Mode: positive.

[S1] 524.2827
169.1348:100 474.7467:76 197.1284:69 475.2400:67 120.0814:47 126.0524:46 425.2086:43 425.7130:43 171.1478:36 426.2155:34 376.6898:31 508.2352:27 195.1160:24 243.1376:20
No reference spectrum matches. No formula scored well. Small ions: 120.0814 C8H10N+. RT = 177 s

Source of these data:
Organism: Gardnerella vaginalis
MS platform: maXis
Strain: Gardnerella vaginalis JCP8151B
Material: bacterial culture
Method: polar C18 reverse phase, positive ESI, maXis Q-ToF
Extract: methanol
Medium: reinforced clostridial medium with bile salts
Time: 72 h anaerobic incubation
Title: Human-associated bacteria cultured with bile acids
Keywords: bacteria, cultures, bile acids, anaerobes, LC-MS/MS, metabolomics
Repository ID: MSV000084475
